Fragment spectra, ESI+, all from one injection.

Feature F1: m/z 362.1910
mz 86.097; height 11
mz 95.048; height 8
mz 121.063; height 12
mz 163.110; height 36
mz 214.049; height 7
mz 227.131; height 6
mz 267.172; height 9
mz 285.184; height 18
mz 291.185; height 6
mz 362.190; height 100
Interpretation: No confident match or formula.

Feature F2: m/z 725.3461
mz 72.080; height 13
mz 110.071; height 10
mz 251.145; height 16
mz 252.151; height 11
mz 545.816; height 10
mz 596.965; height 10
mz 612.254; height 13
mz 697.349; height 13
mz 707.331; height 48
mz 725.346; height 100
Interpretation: Neutral losses: CO to 697.349. Fragments with one fitting formula: 110.071 C5H8N3+, 72.080 C4H10N+.

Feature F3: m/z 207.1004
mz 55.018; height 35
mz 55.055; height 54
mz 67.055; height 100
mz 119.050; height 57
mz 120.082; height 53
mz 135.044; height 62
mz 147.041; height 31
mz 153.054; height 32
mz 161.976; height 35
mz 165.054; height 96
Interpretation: Neutral losses: C3H6 to 165.054. Fragments with one fitting formula: 153.054 C8H9O3+, 67.055 C5H7+, 55.018 C3H3O+.

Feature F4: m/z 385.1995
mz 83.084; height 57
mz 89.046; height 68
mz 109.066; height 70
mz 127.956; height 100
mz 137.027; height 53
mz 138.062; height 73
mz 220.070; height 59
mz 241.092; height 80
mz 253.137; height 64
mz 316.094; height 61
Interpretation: No confident match or formula.

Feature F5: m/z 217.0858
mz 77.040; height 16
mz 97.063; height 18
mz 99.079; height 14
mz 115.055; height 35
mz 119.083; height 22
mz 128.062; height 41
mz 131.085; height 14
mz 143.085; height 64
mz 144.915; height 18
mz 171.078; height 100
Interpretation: Likely formula C13H12O3 ([M+H]+, ion C13H13O3+).

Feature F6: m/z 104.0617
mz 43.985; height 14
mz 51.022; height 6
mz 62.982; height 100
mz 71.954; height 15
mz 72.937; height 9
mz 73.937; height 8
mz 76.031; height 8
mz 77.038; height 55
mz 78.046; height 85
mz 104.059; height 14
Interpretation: Fragments with one fitting formula: 77.038 C6H5+, 51.022 C4H3+.

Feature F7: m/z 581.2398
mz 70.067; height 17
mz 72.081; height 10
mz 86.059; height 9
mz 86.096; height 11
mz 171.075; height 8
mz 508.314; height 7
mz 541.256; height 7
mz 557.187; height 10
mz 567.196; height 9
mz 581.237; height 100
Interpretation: Fragments with one fitting formula: 86.059 C4H8NO+, 72.081 C4H10N+.

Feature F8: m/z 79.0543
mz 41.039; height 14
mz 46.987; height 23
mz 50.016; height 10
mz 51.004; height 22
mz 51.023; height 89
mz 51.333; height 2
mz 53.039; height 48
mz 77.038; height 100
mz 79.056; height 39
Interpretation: Best ion formula, uncertain: C6H7+.
Annotated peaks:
- 41.039 C3H5+ (loss of C3H2)
- 50.016 C4H2+•
- 51.023 C4H3+ (loss of C2H4)
- 53.039 C4H5+ (loss of C2H2)

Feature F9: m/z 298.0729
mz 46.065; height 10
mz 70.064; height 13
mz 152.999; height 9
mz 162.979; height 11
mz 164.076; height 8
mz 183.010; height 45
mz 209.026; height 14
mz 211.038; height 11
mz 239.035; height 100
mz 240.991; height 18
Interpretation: Fragments with one fitting formula: 46.065 C2H8N+.

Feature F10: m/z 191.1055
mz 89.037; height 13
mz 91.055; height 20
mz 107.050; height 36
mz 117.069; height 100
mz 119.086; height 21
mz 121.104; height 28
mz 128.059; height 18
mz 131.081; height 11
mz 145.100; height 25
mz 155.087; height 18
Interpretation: Neutral losses: CH2O2 to 145.100. Fragments with one fitting formula: 119.086 C9H11+, 117.069 C9H9+.

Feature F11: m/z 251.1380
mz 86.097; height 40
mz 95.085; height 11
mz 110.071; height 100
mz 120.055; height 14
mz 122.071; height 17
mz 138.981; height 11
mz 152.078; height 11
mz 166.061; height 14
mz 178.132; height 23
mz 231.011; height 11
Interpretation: Fragments with one fitting formula: 95.085 C7H11+.

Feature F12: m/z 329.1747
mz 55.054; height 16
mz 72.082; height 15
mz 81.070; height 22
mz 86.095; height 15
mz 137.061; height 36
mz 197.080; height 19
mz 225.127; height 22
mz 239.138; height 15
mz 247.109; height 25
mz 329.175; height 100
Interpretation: Fragments with one fitting formula: 81.070 C6H9+, 55.054 C4H7+.

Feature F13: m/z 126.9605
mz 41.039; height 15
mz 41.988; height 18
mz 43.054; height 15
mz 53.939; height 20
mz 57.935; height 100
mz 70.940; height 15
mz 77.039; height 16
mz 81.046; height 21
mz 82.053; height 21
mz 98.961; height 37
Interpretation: No confident match or formula.

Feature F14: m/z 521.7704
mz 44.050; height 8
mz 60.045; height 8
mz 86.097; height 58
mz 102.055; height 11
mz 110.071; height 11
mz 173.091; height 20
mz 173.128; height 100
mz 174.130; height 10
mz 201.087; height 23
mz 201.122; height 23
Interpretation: Fragments with one fitting formula: 110.071 C5H8N3+, 102.055 C4H8NO2+, 86.097 C5H12N+.

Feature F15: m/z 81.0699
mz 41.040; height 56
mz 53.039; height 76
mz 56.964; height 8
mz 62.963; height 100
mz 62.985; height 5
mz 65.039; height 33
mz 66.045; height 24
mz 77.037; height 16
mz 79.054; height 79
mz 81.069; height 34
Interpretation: Best ion formula, uncertain: C6H9+. This spectrum alone may not be enough to confirm it.

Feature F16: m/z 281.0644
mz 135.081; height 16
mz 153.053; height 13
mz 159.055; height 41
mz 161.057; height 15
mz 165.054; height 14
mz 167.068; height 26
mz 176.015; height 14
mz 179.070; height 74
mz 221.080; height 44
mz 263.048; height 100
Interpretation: Fragments with one fitting formula: 135.081 C9H11O+.

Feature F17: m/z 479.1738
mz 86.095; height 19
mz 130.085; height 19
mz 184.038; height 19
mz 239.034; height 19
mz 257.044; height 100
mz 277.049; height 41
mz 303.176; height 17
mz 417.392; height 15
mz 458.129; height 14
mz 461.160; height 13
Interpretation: Formula candidates: C22H25F2N4O6+ (score 0.11, explains 60%).

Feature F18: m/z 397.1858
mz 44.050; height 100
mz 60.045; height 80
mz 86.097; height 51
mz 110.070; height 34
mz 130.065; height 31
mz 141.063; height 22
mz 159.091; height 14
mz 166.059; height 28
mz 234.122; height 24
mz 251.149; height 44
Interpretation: Fragments with one fitting formula: 130.065 C9H8N+, 86.097 C5H12N+.

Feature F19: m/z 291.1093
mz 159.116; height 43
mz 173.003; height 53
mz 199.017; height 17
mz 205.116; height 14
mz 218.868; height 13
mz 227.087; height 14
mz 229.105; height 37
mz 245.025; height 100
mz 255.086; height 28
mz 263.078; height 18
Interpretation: Neutral losses: C2H4 to 263.078. Fragments with one fitting formula: 159.116 C12H15+.

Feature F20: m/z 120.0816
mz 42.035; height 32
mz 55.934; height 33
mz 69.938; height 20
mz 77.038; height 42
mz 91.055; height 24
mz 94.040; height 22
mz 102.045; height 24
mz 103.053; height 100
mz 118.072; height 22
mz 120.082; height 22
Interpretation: Neutral losses: C6H6 to 42.035. Fragments with one fitting formula: 77.038 C6H5+.

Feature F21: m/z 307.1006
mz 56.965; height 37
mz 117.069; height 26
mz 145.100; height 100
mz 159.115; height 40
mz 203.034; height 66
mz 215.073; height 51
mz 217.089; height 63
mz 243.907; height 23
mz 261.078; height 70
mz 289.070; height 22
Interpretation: Fragments with one fitting formula: 145.100 C11H13+.

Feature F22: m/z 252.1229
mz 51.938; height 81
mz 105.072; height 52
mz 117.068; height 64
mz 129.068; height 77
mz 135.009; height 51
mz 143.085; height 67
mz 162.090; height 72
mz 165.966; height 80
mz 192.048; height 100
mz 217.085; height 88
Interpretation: Best ion formula, uncertain: C13H18NO4+. Some main peaks are unassigned, so the spectrum may be mixed.

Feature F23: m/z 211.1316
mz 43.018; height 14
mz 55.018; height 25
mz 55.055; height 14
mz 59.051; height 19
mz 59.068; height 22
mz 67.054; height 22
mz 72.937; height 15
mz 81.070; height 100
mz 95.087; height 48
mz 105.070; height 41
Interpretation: Fragments with one fitting formula: 81.070 C6H9+, 67.054 C5H7+, 55.055 C4H7+, 55.018 C3H3O+.

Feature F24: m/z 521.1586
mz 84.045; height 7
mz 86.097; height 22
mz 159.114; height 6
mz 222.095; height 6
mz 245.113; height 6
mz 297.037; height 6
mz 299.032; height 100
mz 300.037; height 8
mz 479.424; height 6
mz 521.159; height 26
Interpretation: Fragments with one fitting formula: 86.097 C5H12N+, 84.045 C4H6NO+.

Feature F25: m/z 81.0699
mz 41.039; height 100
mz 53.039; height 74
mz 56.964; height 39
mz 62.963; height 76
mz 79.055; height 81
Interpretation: Best ion formula, uncertain: C6H9+. A better scan would help confirm this.

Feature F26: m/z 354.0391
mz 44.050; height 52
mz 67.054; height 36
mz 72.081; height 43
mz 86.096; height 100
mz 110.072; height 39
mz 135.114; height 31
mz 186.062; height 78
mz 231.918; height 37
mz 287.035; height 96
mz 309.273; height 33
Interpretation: Fragments with one fitting formula: 72.081 C4H10N+, 67.054 C5H7+.

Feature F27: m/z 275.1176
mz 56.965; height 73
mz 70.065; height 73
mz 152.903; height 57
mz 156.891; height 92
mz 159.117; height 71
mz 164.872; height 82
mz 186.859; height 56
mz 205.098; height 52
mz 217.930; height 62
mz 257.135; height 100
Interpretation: Fragments with one fitting formula: 159.117 C12H15+, 70.065 C4H8N+.

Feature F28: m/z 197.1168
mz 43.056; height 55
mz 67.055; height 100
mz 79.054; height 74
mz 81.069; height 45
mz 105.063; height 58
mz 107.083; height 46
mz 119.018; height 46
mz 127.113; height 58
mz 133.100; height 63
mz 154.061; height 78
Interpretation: Best ion formula, uncertain: C11H17O3+.

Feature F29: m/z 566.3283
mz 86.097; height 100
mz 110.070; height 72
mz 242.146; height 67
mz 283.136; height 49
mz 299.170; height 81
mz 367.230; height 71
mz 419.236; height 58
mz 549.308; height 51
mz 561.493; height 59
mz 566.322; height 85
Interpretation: Fragments with one fitting formula: 86.097 C5H12N+.

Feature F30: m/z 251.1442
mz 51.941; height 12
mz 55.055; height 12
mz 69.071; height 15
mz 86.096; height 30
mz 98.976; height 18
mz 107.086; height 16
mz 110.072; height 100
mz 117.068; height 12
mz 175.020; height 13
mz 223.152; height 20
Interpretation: Fragments with one fitting formula: 107.086 C8H11+.

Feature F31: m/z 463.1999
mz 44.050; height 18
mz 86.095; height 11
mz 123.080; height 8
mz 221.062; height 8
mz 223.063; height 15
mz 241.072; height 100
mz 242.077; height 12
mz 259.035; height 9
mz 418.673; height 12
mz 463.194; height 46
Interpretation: Fragments with one fitting formula: 123.080 C8H11O+.

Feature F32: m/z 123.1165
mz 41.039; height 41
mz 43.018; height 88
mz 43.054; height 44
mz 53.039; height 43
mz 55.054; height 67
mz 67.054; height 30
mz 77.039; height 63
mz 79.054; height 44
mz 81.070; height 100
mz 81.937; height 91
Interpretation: Best ion formula, uncertain: C9H15+.
Annotated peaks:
- 41.039 C3H5+ (loss of C6H10)
- 43.054 C3H7+ (loss of C6H8)
- 53.039 C4H5+ (loss of C5H10)
- 55.054 C4H7+ (loss of C5H8)
- 67.054 C5H7+ (loss of C4H8)
- 79.054 C6H7+ (loss of C3H8)
- 81.070 C6H9+ (loss of C3H6)

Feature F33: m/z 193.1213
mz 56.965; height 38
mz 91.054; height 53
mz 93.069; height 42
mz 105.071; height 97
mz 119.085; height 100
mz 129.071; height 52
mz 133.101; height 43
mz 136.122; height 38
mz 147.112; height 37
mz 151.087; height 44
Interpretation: Neutral losses: C2H4O2 to 133.101. Fragments with one fitting formula: 151.087 C8H11N2O+, 133.101 C10H13+, 91.054 C7H7+.

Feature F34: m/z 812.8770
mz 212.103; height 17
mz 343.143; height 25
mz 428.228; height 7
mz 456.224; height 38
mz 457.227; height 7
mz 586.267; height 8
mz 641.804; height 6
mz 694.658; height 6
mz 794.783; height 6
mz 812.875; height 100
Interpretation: Unassigned.

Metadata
Source: Homo sapiens
MS platform: 6545 Q-TOF LC/MS
Data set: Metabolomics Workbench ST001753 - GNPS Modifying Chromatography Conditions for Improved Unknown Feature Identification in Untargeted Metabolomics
Keywords: GNPS
Repository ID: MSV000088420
